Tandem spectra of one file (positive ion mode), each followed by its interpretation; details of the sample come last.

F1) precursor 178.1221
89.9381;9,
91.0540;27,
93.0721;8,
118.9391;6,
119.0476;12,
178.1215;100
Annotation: Composition C11H16NO+; not identified further. Retention 737 s.

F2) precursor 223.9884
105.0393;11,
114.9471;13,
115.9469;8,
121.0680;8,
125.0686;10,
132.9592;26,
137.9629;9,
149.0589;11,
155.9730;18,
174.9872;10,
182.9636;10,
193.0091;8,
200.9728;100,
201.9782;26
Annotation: Reads as inorganic or metal-containing ion. A better scan would help confirm this. Retention 738 s.

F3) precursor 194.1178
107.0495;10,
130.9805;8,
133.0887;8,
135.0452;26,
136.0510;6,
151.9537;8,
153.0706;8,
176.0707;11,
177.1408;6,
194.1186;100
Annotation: Likely formula C11H15NO2 ([M+H]+, ion C11H16NO2+). Retention 739 s.

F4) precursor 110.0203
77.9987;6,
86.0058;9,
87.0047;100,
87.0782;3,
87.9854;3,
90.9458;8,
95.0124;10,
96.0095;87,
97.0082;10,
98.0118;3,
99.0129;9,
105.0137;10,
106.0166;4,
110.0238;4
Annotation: Reads as magnesium adduct ion (MgC2H4N3O+). A better scan would help confirm this. Retention 761 s.

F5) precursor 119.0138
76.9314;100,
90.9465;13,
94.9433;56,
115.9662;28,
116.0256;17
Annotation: Reads as inorganic or metal-containing ion. Retention 762 s.

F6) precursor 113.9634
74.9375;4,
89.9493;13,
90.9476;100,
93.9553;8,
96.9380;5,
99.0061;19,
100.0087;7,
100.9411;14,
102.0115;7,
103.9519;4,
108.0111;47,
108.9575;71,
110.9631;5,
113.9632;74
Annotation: Reads as inorganic or metal-containing ion. Retention 763 s.

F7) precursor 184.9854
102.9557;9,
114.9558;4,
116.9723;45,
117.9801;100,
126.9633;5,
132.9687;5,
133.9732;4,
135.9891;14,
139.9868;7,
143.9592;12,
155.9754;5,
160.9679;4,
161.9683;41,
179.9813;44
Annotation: Reads as inorganic or metal-containing ion. Retention 763 s.

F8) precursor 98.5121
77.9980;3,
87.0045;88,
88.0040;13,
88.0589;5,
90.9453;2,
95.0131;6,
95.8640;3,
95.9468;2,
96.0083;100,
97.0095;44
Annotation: Formula: undetermined. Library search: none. Retention 764 s.

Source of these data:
MS platform: maXis
This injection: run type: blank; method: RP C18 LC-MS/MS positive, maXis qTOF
Study: AMG 500 antibiotics 09222016
